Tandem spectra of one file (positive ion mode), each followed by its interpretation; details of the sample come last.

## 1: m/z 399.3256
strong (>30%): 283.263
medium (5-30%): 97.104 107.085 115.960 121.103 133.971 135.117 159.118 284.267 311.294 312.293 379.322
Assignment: The ion is C27H43O2+. Class: Steroids and steroid derivatives. This scan alone may not settle the call. Estimated probability 0.95. Observed at 6.8 min.
Assigned peaks: 311.294 C20H39O2+ (loss of C7H4); 283.263 C18H35O2+ (loss of C9H8); 159.118 C12H15+; 135.117 C10H15+; 107.085 C8H11+
Structure candidates, most likely first: 0.19 3beta,7beta-Dihydroxy-5beta-cholestan-26-oic acid, CC(CCCC(C)C1CCC2C3C(O)CC4CC(O)CCC4(C)C3CCC12C)C(=O)O as [M+H-2H2O]+; 0.18 3-hydroxy-5-cholestenoic acid, CC(CCCC(C)C1CCC2C3CC=C4CC(O)CCC4(C)C3CCC12C)C(=O)O as [M+H-H2O]+; 0.63 something else

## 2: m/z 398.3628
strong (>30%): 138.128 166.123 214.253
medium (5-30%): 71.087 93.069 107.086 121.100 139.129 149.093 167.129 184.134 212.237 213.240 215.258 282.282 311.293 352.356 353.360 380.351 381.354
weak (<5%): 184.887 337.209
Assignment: Likely formula C24H47NO3 ([M+H]+, ion C24H48NO3+). Class: Fatty Acyls. Estimated probability 0.79. Observed at 8.2 min.
Assigned peaks: 380.351 C24H46NO2+ (loss of H2O); 311.293 C20H39O2+ (loss of C4H9NO); 214.253 C14H32N+ (loss of C10H16O3); 212.237 C14H30N+ (loss of C10H18O3); 166.123 C10H16NO+; 138.128 C9H16N+; 121.100 C9H13+; 107.086 C8H11+; 93.069 C7H9+
Structure candidates for C24H47NO3 [M+H]+, most likely first: 0.20 CCCCCCCCCCCCCCNC(=O)CCCCCCCCC(=O)O (in silico); 0.80 something else

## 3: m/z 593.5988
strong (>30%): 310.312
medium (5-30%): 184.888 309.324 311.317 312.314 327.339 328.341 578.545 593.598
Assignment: Tentative composition C38H77N2O2+. This spectrum alone may not be enough to confirm it. Observed at 8.7 min.

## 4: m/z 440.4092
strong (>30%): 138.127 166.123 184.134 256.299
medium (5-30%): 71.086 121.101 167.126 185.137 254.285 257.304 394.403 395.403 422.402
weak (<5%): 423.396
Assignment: Tentative composition C27H54NO3+. Estimated probability 0.76. Observed at 9.0 min.
Assigned peaks: 256.299 C17H38N+ (loss of C10H16O3); 254.285 C17H36N+ (loss of C10H18O3); 184.134 C10H18NO2+; 166.123 C10H16NO+; 138.127 C9H16N+; 121.101 C9H13+; 71.086 C5H11+

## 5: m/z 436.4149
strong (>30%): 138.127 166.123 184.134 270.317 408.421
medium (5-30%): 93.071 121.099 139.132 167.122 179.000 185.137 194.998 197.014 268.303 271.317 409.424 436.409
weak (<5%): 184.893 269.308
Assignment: Tentative composition C28H54NO2+. Estimated probability 0.85. Observed at 9.3 min.
Assigned peaks: 408.421 C27H54NO+ (loss of CO); 270.317 C18H40N+ (loss of C10H14O2); 184.134 C10H18NO2+; 166.123 C10H16NO+; 138.127 C9H16N+

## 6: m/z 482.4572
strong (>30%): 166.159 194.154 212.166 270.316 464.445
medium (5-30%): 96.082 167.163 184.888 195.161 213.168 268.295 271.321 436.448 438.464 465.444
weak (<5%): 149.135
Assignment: Likely formula C30H59NO3 ([M+H]+, ion C30H60NO3+). Class: Fatty Acyls. This scan alone may not settle the call. Estimated probability 0.80. Observed at 9.6 min.
Assigned peaks: 464.445 C30H58NO2+ (loss of H2O); 270.316 C18H40N+; 194.154 C12H20NO+; 166.159 C11H20N+
Structure candidates for C30H59NO3 [M+H]+, most likely first: 0.15 CCCCCCCCCCCCCCCCCCCCNC(=O)CCCCCCCCC(=O)O (in silico); 0.85 something else

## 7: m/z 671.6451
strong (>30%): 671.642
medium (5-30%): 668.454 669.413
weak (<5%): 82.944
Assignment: Tentative composition C42H84N2NaO2+. This ion alone may not settle the call. Observed at 11.1 min.

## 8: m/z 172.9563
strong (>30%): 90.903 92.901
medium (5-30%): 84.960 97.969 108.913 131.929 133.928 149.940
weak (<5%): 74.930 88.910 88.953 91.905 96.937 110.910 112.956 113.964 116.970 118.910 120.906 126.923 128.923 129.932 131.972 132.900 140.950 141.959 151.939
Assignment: Likely inorganic or metal-containing ion. Estimated probability 0.80. Observed at 12.3 min.

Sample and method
Sample origin: Acinonyx jubatus
Acquired on: maXis
Preparation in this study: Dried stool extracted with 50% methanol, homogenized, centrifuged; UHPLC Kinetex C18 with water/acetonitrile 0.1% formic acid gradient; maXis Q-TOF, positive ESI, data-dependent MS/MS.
Sample metadata: material: feces; treatment: Special Beef diet; health: healthy
Dataset: SEED - Cheetah diet / liver necrosis study
Keywords: cheetah, liver, diet, food, fecal
